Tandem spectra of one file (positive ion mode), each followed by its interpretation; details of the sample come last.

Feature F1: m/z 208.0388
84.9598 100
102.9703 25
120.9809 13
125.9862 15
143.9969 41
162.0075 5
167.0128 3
Reads as calcium adduct ion (CaC7H10N3O2+). Retention time: 266 s.

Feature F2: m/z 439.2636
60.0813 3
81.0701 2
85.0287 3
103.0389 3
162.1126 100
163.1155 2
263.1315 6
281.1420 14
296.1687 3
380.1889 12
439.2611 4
Neutral losses: C3H9N to 380.1889. Small ions: 162.1126 C7H16NO3+. Formula: undetermined. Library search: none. Retention time: 273 s.

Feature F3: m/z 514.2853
60.0812 24
67.0547 11 C5H7+
69.0704 6 C5H9+
79.0545 10 C6H7+
81.0702 18 C6H9+
84.0810 6
85.0286 100 C4H5O2+
91.0543 10 C7H7+
93.0700 12 C7H9+
95.0856 15 C7H11+
105.0700 18 C8H9+
107.0855 11 C8H11+
109.1012 9 C8H13+
119.0856 26 C9H11+
121.1013 13 C9H13+
123.1169 8 C9H15+
130.0863 21
133.1013 17 C10H13+
135.1173 7 C10H15+
144.1020 11
147.1168 13 C11H15+
149.1324 5 C11H17+
161.1328 8 C12H17+
187.1484 5 C14H19+
189.1638 29 C14H21+
285.2567 6 C21H33+
303.2300 9
514.2834 93 C22H44NO12+ precursor
Ion formula probably C22H44NO12+. This spectrum alone may not be enough to confirm it. Retention time: 264 s.

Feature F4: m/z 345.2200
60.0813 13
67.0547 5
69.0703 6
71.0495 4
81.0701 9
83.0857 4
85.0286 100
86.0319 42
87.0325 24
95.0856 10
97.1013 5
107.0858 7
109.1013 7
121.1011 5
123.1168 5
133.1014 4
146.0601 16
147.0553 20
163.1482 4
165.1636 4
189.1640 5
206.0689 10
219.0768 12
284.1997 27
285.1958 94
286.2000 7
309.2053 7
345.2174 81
Small ions: 121.1011 C9H13+, 109.1013 C8H13+, 107.0858 C8H11+, 95.0856 C7H11+, 85.0286 C4H5O2+, 81.0701 C6H9+, 69.0703 C5H9+, 67.0547 C5H7+, 60.0813 C3H10N+. Formula: undetermined. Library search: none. Retention time: 264 s.

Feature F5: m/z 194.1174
56.9652 3
58.0657 16 C3H8N+ loss of C8H8O2
67.0545 2
81.0700 4 C6H9+ loss of C5H7NO2
89.0598 4
91.0543 10 C7H7+ loss of C4H9NO2
93.0700 6 C7H9+ loss of C4H7NO2
105.0335 18 C7H5O+ loss of C4H11NO
105.0698 4 C8H9+ loss of C3H7NO2
107.0488 5 C7H7O+ loss of C4H9NO
107.0855 4 C8H11+ loss of C3H5NO2
109.9584 5
111.9684 4
119.0493 7 C8H7O+ loss of C3H9NO
119.0854 4 C9H11+ loss of C2H5NO2
129.9787 4
133.0650 7 C9H9O+ loss of C2H7NO
133.1013 9 C10H13+ loss of CH3NO2
135.0441 49 C8H7O2+ loss of C3H9N
135.1168 8 C10H15+ loss of CHNO2
145.0285 3
147.1169 4
149.0598 4 C9H9O2+ loss of C2H7N
149.1327 2
153.0543 3
177.0544 7
177.1272 2
194.1176 100 C11H16NO2+ precursor
Ion formula probably C11H16NO2+. Retention time: 269 s.

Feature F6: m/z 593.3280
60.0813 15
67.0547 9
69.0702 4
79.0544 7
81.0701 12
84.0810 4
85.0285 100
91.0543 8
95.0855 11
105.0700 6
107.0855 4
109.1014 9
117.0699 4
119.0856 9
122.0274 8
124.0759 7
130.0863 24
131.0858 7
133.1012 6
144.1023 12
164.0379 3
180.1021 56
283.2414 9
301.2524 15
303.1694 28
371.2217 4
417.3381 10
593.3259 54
Small ions: 144.1023 C7H14NO2+, 133.1012 C10H13+, 131.0858 C10H11+, 124.0759 C7H10NO+, 119.0856 C9H11+, 109.1014 C8H13+, 105.0700 C8H9+, 95.0855 C7H11+, 91.0543 C7H7+, 85.0285 C4H5O2+, 81.0701 C6H9+, 79.0544 C6H7+, 67.0547 C5H7+, 60.0813 C3H10N+. Formula: undetermined. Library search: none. Retention time: 274 s.

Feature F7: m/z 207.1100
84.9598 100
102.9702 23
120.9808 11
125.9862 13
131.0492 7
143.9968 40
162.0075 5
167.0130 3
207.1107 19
Composition C9H16N2NaO2+; not identified further. This ion alone may not settle the call. Much of the strong signal is not assigned to this ion. Retention time: 273 s.

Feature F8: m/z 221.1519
58.0656 5
79.0544 4 C6H7+ loss of C8H14O2
81.0702 5 C6H9+ loss of C8H12O2
90.9766 9
91.0542 12 C7H7+ loss of C7H14O2
93.0699 4
94.0652 17
95.0855 4
105.0336 100 C7H5O+ loss of C7H16O
105.0700 8 C8H9+ loss of C6H12O2
106.0369 4
107.0856 5 C8H11+ loss of C6H10O2
119.0492 4 C8H7O+ loss of C6H14O
119.0854 9 C9H11+ loss of C5H10O2
133.1006 6 C10H13+ loss of C4H8O2
137.0710 8
147.0804 4
149.0961 7 C10H13O+ loss of C4H8O
159.1174 4 C12H15+ loss of C2H6O2
161.0965 3
161.1326 21 C12H17+ loss of C2H4O2
175.1484 5 C13H19+ loss of CH2O2
178.1232 6
180.0655 9
181.0719 5
185.1330 5 C14H17+ loss of 2 H2O
203.1427 10 C14H19O+ loss of H2O
221.1521 6 C14H21O2+ precursor
C14H21O2+; most likely C14H20O2 as [M+H]+. No structure assigned. Retention time: 269 s.

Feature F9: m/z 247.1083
55.0549 2
56.9654 2
69.0703 3
81.0701 6 C6H9+ loss of C7H6N2O3
83.0606 9 C4H7N2+ loss of C9H8O3
83.0859 2
84.0446 60 C4H6NO+ loss of C9H9NO2
85.0287 3
91.0542 100 C7H7+ benzyl/tropylium
95.0857 6 C7H11+ loss of C6H4N2O3
101.0710 2
102.0552 13 C4H8NO2+ loss of C9H7NO
105.0702 3
109.1013 2
117.0697 3
119.0854 2
124.0870 100
129.0659 59 C5H9N2O2+ (*NC1CCC(=O)NC1=O)
130.0500 13 C5H8NO3+ loss of C8H7N
130.0648 15 C9H8N+ loss of C4H7NO3
131.0494 3
133.1014 3
136.0758 62 C8H10NO+ (*NC(=O)Cc1ccccc1)
148.0868 2
151.0756 3
171.0638 2
187.1476 5
247.1103 3 C13H15N2O3+ precursor
Likely Antineoplaston A10, O=C1CCC(NC(=O)Cc2ccccc2)C(=O)N1 (C13H14N2O3, [M+H]+). Retention time: 270 s.
Candidates, with the chance of each: Antineoplaston A10, O=C1CCC(NC(=O)Cc2ccccc2)C(=O)N1 as [M+H]+ (0.77) | Phenylacetylglutamine, NC(=O)CCC(NC(=O)Cc1ccccc1)C(=O)O as [M+H-H2O]+ (0.14) | none of these (0.09)

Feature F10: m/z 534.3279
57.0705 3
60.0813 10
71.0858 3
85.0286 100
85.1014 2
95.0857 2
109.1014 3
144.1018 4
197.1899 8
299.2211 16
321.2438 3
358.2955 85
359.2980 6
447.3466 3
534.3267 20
Neutral losses: C6H8O6 to 358.2955. Small ions: 85.0286 C4H5O2+, 60.0813 C3H10N+. Formula: undetermined. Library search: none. Retention time: 263 s.

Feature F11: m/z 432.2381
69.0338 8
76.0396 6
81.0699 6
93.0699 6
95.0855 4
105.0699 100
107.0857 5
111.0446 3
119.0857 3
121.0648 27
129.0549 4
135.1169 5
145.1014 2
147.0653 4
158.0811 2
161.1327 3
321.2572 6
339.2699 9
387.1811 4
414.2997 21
Tentative formulas, best first: C24H34NO6+, score 0.65. Assuming C24H34NO6+: fragment formulas: 387.1811 C22H27O6+, 135.1169 C10H15+, 121.0648 C8H9O+, 107.0857 C8H11+, 105.0699 C8H9+, 93.0699 C7H9+, 81.0699 C6H9+, 69.0338 C4H5O+. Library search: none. Retention time: 267 s.

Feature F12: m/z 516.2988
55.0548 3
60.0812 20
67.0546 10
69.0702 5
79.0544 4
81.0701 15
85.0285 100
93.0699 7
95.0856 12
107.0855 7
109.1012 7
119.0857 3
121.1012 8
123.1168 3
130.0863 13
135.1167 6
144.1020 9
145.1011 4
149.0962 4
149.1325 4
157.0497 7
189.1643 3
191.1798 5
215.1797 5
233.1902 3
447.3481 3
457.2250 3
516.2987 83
Tentative formulas, best first: C26H46NO7S+, score 0.79. The first would be C26H45NO7S as [M+H]+. Assuming C26H46NO7S+: assigned ions: 215.1797 C16H23+, 191.1798 C14H23+, 157.0497 C7H9O4+, 144.1020 C7H14NO2+, 135.1167 C10H15+, 130.0863 C6H12NO2+, 121.1012 C9H13+, 109.1012 C8H13+, 107.0855 C8H11+, 95.0856 C7H11+, 93.0699 C7H9+, 85.0285 C4H5O2+, 81.0701 C6H9+, 79.0544 C6H7+, 69.0702 C5H9+, 67.0546 C5H7+, 60.0812 C3H10N+. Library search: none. Retention time: 263 s.

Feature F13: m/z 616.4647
57.0340 7 C3H5O+
59.0496 100 C3H7O+
99.0805 2
115.0756 4
117.0911 37 C6H13O2+
175.1332 15 C9H19O3+
202.0840 12
233.1751 5 C12H25O4+
313.1521 12
315.1665 4
325.1528 4
447.3475 3
[M+NH4]+ of C30H62O11; best candidate, uncertain: PPG (10), CC(O)COC(C)COC(C)COC(C)COC(C)COC(C)COC(C)COC(C)COC(C)COC(C)CO. Retention time: 267 s.
Candidates for C30H62O11 [M+NH4]+, with the chance of each: PPG (10), CC(O)COC(C)COC(C)COC(C)COC(C)COC(C)COC(C)COC(C)COC(C)COC(C)CO (0.65) | CC(O)COC(C)COC(C)COC(C)COC(C)COCC(C)OCC(C)OCC(C)OCC(C)OCC(C)O (0.09) | none of these (0.26)

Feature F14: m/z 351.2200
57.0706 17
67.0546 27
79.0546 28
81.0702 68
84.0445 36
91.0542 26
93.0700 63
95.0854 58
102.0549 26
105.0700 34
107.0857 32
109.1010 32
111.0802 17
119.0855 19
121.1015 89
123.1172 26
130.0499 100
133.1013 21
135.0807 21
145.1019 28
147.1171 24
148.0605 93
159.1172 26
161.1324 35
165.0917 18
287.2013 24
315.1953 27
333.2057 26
Small ions: 161.1324 C12H17+, 159.1172 C12H15+, 147.1171 C11H15+, 145.1019 C11H13+, 135.0807 C9H11O+, 133.1013 C10H13+, 130.0499 C5H8NO3+, 123.1172 C9H15+, 121.1015 C9H13+, 119.0855 C9H11+, 109.1010 C8H13+, 107.0857 C8H11+, 105.0700 C8H9+, 102.0549 C4H8NO2+, 95.0854 C7H11+, 93.0700 C7H9+, 91.0542 C7H7+, 84.0445 C4H6NO+, 81.0702 C6H9+, 79.0546 C6H7+, 67.0546 C5H7+, 57.0706 C4H9+. Formula: undetermined. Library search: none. Retention time: 275 s.

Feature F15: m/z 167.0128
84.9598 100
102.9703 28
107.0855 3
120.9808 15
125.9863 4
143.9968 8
Likely inorganic or metal-containing ion. Retention time: 273 s.

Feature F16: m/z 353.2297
59.0735 1
67.0546 3 C5H7+
69.0702 2 C5H9+
79.0545 1 C6H7+
81.0700 3 C6H9+
85.0286 11 C4H5O2+
85.0645 1 C5H9O+
93.0696 2 C7H9+
95.0856 5 C7H11+
97.0645 1 C6H9O+
99.0443 4 C5H7O2+
105.0700 2 C8H9+
107.0856 1 C8H11+
109.1012 1 C8H13+
119.0856 3 C9H11+
121.1013 2 C9H13+
131.0857 1 C10H11+
133.1013 3 C10H13+
145.1016 3 C11H13+
173.1327 1 C13H17+ loss of C5H17NaO5
187.1486 1 C14H19+ loss of C4H15NaO5
197.0806 4
289.2160 1
295.1892 1
299.1972 1
317.2108 3
335.2193 2 C18H32NaO4+ loss of H2O
353.2300 100 C18H34NaO5+ precursor
C18H34NaO5+; most likely C18H34O5 as [M+Na]+. No structure assigned. This scan alone may not settle the call. Retention time: 269 s.

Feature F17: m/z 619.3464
148.0733 19 C7H11NNaO+
184.0735 2
202.0838 81 C10H13NNaO2+
203.0872 3
315.1673 100
316.1708 6
327.1676 22
619.3468 7 C33H48N4NaO6+ precursor
Likely Stercobilinogen, CCC1C(=O)NC(Cc2[nH]c(Cc3[nH]c(CC4NC(=O)C(C)C4CC)c(C)c3CCC(=O)O)c(CCC(=O)O)c2C)C1C (C33H48N4O6, [M+Na]+). Retention time: 271 s.
Candidates for C33H48N4O6 [M+Na]+, with the chance of each: Stercobilinogen, CCC1C(=O)NC(Cc2[nH]c(Cc3[nH]c(CC4NC(=O)C(C)C4CC)c(C)c3CCC(=O)O)c(CCC(=O)O)c2C)C1C (0.77) | none of these (0.23)

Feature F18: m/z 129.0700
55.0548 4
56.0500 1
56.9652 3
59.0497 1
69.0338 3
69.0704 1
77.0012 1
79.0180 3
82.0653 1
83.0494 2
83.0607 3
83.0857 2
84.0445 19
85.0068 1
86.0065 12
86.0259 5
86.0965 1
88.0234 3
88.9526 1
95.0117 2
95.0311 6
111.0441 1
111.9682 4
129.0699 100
Ion formula probably C10H9+. Retention time: 274 s.

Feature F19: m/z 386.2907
55.0548 3 C4H7+
60.0813 18 C3H10N+
67.0546 11 C5H7+
69.0703 4 C5H9+
81.0701 17 C6H9+
83.0857 20 C6H11+
85.0286 16 C4H5O2+
85.0651 1
93.0699 1
95.0856 60 C7H11+
96.0888 3
97.1012 7 C7H13+
105.0698 7 C8H9+
107.0857 1
109.1012 52 C8H13+
110.1047 2
121.1011 1
122.0270 3
123.1169 9 C9H15+
130.0500 1
144.1019 6 C7H14NO2+
145.0496 4 C6H9O4+
164.0380 1
165.1640 17 C12H21+
183.1745 23 C12H23O+
189.1640 1
327.2159 4 C18H31O5+ loss of C3H9N
386.2903 100 C21H40NO5+ precursor
C21H40NO5+; most likely C21H39NO5 as [M+H]+. No structure assigned. Retention time: 272 s.

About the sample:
Source: Homo sapiens
MS platform: Q Exactive
Sample: clinical group: healthy; extract: methanol; method: C18 positive ESI, Q Exactive; material: urine
Study: Amerindians UrbanizationGradient
Accession: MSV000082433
